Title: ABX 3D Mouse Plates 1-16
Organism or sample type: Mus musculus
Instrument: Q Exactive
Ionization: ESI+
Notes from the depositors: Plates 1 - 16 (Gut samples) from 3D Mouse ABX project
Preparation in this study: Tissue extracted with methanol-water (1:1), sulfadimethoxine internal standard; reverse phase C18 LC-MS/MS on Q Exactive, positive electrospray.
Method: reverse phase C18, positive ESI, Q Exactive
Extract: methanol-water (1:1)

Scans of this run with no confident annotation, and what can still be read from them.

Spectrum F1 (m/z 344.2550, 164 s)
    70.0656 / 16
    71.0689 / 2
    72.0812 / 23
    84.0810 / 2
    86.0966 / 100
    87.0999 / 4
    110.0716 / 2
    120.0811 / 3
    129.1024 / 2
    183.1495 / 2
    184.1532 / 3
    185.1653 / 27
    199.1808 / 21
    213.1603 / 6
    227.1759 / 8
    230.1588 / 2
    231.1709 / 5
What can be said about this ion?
Tentatively Val-Leu-Ile, CCC(C)C(NC(=O)C(CC(C)C)NC(=O)C(N)C(C)C)C(=O)O or a related isomer (C17H33N3O4, [M+H]+). Class: Polypeptides. Estimated probability 0.50.
Fragment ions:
  231.1709 C11H23N2O3+
  227.1759 C12H23N2O2+
  213.1603 C11H21N2O2+
  199.1808 C11H23N2O+
  185.1653 C10H21N2O+
  86.0966 C5H12N+
  72.0812 C4H10N+
  70.0656 C4H8N+

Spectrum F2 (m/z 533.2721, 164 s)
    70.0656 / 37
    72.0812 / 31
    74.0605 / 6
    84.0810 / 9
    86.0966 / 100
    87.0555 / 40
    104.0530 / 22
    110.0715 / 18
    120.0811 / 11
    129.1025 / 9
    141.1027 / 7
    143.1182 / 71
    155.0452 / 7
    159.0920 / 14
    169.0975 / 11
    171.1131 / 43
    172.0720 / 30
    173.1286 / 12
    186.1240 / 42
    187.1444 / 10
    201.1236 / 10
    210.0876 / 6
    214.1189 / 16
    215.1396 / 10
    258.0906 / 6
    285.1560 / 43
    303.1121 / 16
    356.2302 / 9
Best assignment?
Ion C25H37N6O7+, likely [M+H]+ of C25H36N6O7; structure open. A better scan would help confirm this. Estimated probability 0.83.
Structure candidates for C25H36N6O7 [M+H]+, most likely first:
  CC(C)C(NC(=O)CN)C(=O)NC(CC(N)=O)C(=O)NC(Cc1ccccc1)C(=O)N1CCCC1C(=O)O 45%
  not listed 55%
Fragment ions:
  356.2302 C16H30N5O4+
  285.1560 C12H21N4O4+
  215.1396 C10H19N2O3+
  214.1189 C9H16N3O3+
  210.0876 C9H12N3O3+
  201.1236 C9H17N2O3+
  187.1444 C9H19N2O2+
  186.1240 C8H16N3O2+
  173.1286 C8H17N2O2+
  172.0720 C6H10N3O3+
  171.1131 C8H15N2O2+
  169.0975 C8H13N2O2+
  159.0920 C10H11N2+
  155.0452 C6H7N2O3+
  143.1182 C7H15N2O+
  141.1027 C7H13N2O+
  120.0811 C8H10N+
  110.0715 C5H8N3+
  87.0555 C3H7N2O+
  86.0966 C5H12N+
  84.0810 C5H10N+
  74.0605 C3H8NO+
  72.0812 C4H10N+
  70.0656 C4H8N+

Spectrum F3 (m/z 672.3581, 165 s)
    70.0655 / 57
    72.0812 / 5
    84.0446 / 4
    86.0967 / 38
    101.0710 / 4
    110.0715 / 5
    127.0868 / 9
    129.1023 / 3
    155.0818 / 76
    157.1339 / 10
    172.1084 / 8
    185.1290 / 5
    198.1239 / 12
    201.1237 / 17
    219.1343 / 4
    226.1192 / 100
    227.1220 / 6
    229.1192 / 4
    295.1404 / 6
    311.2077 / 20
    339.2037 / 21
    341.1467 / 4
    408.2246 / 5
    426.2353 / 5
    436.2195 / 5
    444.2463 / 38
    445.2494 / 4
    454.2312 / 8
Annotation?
Tentative composition C29H50N7O11+. Estimated probability 0.62.
Fragment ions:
  454.2312 C20H32N5O7+
  341.1467 C14H21N4O6+
  339.2037 C16H27N4O4+
  226.1192 C10H16N3O3+
  201.1237 C9H17N2O3+
  198.1239 C9H16N3O2+
  185.1290 C9H17N2O2+
  172.1084 C7H14N3O2+
  157.1339 C8H17N2O+
  155.0818 C7H11N2O2+
  127.0868 C6H11N2O+
  110.0715 C5H8N3+
  86.0967 C5H12N+
  72.0812 C4H10N+
  70.0655 C4H8N+

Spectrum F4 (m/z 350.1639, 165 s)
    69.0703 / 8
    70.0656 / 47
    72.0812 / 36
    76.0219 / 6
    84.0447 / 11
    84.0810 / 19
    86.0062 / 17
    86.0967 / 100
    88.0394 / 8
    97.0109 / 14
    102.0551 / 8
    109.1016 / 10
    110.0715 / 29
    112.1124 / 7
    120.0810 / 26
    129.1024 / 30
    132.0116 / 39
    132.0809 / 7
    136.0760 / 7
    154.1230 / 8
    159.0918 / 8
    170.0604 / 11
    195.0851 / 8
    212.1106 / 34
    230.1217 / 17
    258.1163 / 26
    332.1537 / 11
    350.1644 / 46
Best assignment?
Ion C15H28NO6S+, likely [M+H]+ of C15H27NO6S; structure open. Estimated probability 0.86.
Structure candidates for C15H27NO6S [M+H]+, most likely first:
  O=C(CCCCCCCC1NC(C(=O)O)CS1)OCC(O)CO (in silico) 21%
  not listed 79%
Fragment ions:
  350.1644 C15H28NO6S+ precursor
  332.1537 C15H26NO5S+
  258.1163 C12H20NO3S+
  230.1217 C11H20NO2S+
  212.1106 C11H18NOS+
  170.0604 C11H8NO+
  154.1230 C9H16NO+
  136.0760 C8H10NO+
  132.0809 C9H10N+
  132.0116 C4H6NO2S+
  120.0810 C8H10N+
  112.1124 C7H14N+
  109.1016 C8H13+
  102.0551 C4H8NO2+
  97.0109 C5H5S+
  88.0394 C3H6NO2+
  86.0967 C5H12N+
  86.0062 C3H4NS+
  84.0810 C5H10N+
  84.0447 C4H6NO+
  76.0219 C2H6NS+
  72.0812 C4H10N+
  70.0656 C4H8N+
  69.0703 C5H9+

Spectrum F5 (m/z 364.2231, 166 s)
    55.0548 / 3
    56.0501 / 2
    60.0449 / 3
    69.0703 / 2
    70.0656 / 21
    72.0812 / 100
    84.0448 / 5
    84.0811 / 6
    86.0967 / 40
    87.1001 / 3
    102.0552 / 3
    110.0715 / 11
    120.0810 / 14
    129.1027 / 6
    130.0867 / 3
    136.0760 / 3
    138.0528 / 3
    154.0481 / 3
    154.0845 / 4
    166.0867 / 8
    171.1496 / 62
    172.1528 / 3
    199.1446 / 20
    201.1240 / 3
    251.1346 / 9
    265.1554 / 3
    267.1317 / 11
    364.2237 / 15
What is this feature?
[M+H]+ of C19H29N3O4; probably Val-Val-Phe, CC(C)C(N)C(=O)NC(C(=O)NC(Cc1ccccc1)C(=O)O)C(C)C or a near isomer. Class: Polypeptides. Estimated probability 0.73.
Structure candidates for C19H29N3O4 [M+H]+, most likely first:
  Val-Val-Phe, CC(C)C(N)C(=O)NC(C(=O)NC(Cc1ccccc1)C(=O)O)C(C)C 73%
  not listed 27%
Fragment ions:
  364.2237 C19H30N3O4+ precursor
  199.1446 C10H19N2O2+
  171.1496 C9H19N2O+
  166.0867 C9H12NO2+
  120.0810 C8H10N+
  110.0715 C5H8N3+
  86.0967 C5H12N+
  84.0811 C5H10N+
  84.0448 C4H6NO+
  72.0812 C4H10N+
  70.0656 C4H8N+

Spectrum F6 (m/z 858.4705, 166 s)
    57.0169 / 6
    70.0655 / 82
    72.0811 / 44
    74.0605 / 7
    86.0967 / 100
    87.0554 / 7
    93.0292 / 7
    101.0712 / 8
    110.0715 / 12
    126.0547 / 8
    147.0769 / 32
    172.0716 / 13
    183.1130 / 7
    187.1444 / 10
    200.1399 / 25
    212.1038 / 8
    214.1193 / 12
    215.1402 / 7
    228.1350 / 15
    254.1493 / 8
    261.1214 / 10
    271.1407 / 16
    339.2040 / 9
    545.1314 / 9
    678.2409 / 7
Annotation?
Fragments with one fitting formula: 172.0716 C6H10N3O3+, 147.0769 C5H11N2O3+, 110.0715 C5H8N3+, 101.0712 C4H9N2O+, 87.0554 C3H7N2O+, 86.0967 C5H12N+, 74.0605 C3H8NO+, 72.0811 C4H10N+, 70.0655 C4H8N+. No formula scored well. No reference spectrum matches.

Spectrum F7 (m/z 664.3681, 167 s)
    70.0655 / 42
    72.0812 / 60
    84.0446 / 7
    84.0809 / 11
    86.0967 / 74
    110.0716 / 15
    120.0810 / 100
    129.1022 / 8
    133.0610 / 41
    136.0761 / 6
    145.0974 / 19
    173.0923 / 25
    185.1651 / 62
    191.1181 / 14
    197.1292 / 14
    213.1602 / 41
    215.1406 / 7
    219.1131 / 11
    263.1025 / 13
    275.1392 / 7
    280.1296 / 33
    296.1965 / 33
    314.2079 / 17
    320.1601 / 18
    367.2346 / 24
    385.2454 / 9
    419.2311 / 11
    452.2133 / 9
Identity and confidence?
Ion C31H50N7O9+, likely [M+H]+ of C31H49N7O9; structure open. Class: Carboxylic acids and derivatives. Estimated probability 0.89.
Fragment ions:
  452.2133 C20H30N5O7+
  320.1601 C16H22N3O4+
  296.1965 C15H26N3O3+
  275.1392 C15H19N2O3+
  263.1025 C13H15N2O4+
  219.1131 C12H15N2O2+
  213.1602 C11H21N2O2+
  197.1292 C10H17N2O2+
  191.1181 C11H15N2O+
  185.1651 C10H21N2O+
  173.0923 C7H13N2O3+
  145.0974 C6H13N2O2+
  136.0761 C8H10NO+
  133.0610 C4H9N2O3+
  120.0810 C8H10N+
  110.0716 C5H8N3+
  86.0967 C5H12N+
  84.0809 C5H10N+
  84.0446 C4H6NO+
  72.0812 C4H10N+
  70.0655 C4H8N+

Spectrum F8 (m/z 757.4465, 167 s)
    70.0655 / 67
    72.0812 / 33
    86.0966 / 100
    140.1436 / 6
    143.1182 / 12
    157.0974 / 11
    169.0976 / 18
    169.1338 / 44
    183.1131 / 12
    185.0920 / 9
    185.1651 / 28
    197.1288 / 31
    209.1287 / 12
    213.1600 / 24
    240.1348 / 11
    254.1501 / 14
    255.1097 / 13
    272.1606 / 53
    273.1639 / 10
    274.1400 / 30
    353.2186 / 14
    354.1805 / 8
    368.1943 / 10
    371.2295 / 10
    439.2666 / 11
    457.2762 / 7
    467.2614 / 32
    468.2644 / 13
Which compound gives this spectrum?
Tentative composition C34H61N8O11+. Estimated probability 0.66.
Fragment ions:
  368.1943 C16H26N5O5+
  274.1400 C11H20N3O5+
  272.1606 C12H22N3O4+
  254.1501 C12H20N3O3+
  240.1348 C11H18N3O3+
  213.1600 C11H21N2O2+
  209.1287 C11H17N2O2+
  197.1288 C10H17N2O2+
  185.1651 C10H21N2O+
  185.0920 C8H13N2O3+
  183.1131 C9H15N2O2+
  169.1338 C9H17N2O+
  169.0976 C8H13N2O2+
  157.0974 C7H13N2O2+
  143.1182 C7H15N2O+
  140.1436 C9H18N+
  86.0966 C5H12N+
  72.0812 C4H10N+
  70.0655 C4H8N+
